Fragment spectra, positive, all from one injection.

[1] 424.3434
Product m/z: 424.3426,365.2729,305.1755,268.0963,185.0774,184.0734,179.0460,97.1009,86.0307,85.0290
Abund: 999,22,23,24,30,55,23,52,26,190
Ion formula probably C25H46NO4+. Likely class: Fatty Acyls. Confidence 0.86. Retention time: 501 s.
Fragment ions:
- 85.0290 = C4H5O2+
- 97.1009 = C7H13+
- 424.3426 = precursor

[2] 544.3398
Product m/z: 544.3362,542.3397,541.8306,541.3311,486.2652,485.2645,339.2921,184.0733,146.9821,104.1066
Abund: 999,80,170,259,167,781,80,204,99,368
Ion C26H52NNaO7P+, likely [M+Na]+ of C26H52NO7P; structure open. Likely class: Glycerophospholipids. This scan alone may not settle the call. Confidence 0.92. Retention time: 511 s.
Fragment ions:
- 104.1066 = C5H14NO+
- 146.9821 = C2H5NaO4P+
- 485.2645 = C23H43NaO7P+ (C3H9N lost)
- 544.3362 = precursor

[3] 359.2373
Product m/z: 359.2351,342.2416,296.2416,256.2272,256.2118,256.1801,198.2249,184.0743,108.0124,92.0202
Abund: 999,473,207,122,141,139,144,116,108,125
No formula scored well. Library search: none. Retention time: 511 s.

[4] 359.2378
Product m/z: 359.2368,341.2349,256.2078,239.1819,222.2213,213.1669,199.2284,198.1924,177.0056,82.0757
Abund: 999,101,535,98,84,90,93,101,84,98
No formula scored well. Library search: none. Retention time: 517 s.

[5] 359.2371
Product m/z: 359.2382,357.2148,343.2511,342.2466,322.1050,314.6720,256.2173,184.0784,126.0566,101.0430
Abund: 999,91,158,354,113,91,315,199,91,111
No formula scored well. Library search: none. Retention time: 512 s.

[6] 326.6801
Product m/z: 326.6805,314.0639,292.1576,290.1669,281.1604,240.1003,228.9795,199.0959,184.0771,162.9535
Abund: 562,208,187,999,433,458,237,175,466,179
No formula scored well. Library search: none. Retention time: 510 s.

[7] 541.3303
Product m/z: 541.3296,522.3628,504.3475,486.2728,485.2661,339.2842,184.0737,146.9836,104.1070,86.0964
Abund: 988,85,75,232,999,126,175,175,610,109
Neutral losses: C4H8 to 485.2661. By mass alone: 104.1070 C5H14NO+, 86.0964 C5H12N+. Often a marker: 104.1070 (choline); isomers are possible. No formula scored well. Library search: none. Retention time: 510 s.

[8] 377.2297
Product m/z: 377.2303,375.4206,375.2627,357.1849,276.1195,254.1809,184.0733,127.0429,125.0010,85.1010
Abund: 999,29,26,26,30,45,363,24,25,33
By mass alone: 85.1010 C6H13+. No formula scored well. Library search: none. Retention time: 512 s.

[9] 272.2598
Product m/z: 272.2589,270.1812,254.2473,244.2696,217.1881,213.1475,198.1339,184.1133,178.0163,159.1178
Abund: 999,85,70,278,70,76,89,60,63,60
Ion formula probably C16H34NO2+. This scan alone may not settle the call. Retention time: 522 s.

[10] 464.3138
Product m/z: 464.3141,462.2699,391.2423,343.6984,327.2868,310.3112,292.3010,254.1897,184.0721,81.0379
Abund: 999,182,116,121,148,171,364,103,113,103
Ion formula C23H47NO6P+; adduct and structure open. This scan alone may not settle the call. Retention time: 516 s.

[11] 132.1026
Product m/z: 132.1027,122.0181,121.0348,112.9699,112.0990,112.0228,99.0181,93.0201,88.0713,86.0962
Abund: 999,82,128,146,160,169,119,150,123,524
Ion C6H14NO2+, likely [M+H]+ of C6H13NO2; structure open. Retention time: 522 s.

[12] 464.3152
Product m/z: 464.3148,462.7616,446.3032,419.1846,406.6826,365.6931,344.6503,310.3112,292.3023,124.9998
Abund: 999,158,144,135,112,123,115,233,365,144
Ion formula C23H47NO6P+; adduct and structure open. This scan alone may not settle the call. Retention time: 517 s.

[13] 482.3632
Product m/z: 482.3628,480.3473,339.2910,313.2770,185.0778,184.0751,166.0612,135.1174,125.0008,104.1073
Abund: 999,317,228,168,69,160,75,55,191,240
Ion formula probably C24H53NO6P+. This scan alone may not settle the call. Confidence 0.83. Retention time: 511 s.
Fragment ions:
- 104.1073 = C5H14NO+
- 125.0008 = C2H6O4P+
- 135.1174 = C10H15+
- 339.2910 = C21H39O3+ (C3H14NO3P lost)
- 482.3628 = precursor

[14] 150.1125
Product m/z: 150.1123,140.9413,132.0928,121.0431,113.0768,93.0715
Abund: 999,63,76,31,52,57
Ion formula C6H16NO3+; adduct and structure open. Retention time: 513 s.

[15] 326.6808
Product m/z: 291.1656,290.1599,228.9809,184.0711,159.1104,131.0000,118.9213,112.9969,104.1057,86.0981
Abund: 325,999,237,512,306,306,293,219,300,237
By mass alone: 104.1057 C5H14NO+. Often a marker: 104.1057 (choline); isomers are possible. No formula scored well. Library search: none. Retention time: 511 s.

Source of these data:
Species: Mus musculus
Acquired on: Bruker impact HD (Q-TOF)
Study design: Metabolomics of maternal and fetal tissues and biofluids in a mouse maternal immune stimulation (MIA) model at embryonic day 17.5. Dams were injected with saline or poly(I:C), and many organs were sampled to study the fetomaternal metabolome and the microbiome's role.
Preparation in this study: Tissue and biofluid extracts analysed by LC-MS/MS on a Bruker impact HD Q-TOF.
Sample metadata: material: fetal liver; treatment: saline (vehicle control); time: embryonic day 17.5
Title: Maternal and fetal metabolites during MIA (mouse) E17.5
